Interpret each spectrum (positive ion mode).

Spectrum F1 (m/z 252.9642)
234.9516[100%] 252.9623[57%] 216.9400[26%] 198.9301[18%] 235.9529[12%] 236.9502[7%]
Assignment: Likely inorganic or metal-containing ion. Retention 1.3 min.

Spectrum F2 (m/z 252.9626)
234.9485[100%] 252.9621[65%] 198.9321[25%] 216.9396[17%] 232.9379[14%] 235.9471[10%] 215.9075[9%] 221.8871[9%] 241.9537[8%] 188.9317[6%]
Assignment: Likely inorganic or metal-containing ion. Retention 5.2 min.

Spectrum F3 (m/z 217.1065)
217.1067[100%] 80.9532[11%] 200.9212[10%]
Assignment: Likely inorganic or metal-containing ion. A better scan would help confirm this. Retention 9.1 min.

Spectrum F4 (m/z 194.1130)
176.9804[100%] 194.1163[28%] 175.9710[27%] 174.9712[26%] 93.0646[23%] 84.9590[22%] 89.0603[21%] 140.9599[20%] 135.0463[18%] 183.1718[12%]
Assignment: Likely inorganic or metal-containing ion. A better scan would help confirm this. Retention 5.7 min.

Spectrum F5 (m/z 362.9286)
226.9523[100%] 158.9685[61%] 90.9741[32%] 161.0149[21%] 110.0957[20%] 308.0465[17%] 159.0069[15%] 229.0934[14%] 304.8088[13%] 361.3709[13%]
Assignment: Likely inorganic or metal-containing ion. Retention 9.7 min.

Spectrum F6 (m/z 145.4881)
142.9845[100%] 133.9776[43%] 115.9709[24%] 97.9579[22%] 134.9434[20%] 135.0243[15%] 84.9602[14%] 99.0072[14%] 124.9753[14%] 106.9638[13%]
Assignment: Likely inorganic or metal-containing ion. Retention 1.5 min.

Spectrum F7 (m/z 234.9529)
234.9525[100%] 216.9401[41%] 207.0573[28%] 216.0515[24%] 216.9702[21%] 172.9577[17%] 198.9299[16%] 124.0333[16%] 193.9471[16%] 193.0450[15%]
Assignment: Likely inorganic or metal-containing ion. A better scan would help confirm this. Retention 1.4 min.

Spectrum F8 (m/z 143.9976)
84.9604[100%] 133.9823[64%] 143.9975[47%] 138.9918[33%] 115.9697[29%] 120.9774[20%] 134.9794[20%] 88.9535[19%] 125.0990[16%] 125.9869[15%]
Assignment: Likely inorganic or metal-containing ion. Retention 1.3 min.

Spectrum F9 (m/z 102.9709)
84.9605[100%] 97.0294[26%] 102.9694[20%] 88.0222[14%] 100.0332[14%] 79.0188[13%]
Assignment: Likely inorganic or metal-containing ion. A better scan would help confirm this. Retention 3.4 min.

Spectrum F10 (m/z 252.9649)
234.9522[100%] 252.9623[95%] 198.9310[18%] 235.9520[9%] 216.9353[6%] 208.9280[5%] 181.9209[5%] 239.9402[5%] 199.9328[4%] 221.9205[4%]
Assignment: Likely inorganic or metal-containing ion. Retention 4.3 min.

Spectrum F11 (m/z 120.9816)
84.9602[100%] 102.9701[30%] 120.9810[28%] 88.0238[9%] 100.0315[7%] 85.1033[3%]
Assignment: Reads as calcium adduct ion (CaCH5O4+). A better scan would help confirm this. Retention 5.9 min.

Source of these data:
Source: Homo sapiens
Acquired on: maXis
Preparation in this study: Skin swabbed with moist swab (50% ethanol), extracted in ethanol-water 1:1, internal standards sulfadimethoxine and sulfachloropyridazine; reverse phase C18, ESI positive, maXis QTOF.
Method: C18 reverse phase, ESI positive, maXis
Clinical group: healthy
Material: facial skin swab
Extract: ethanol-water 1:1
Dataset: Shiseido skin samples
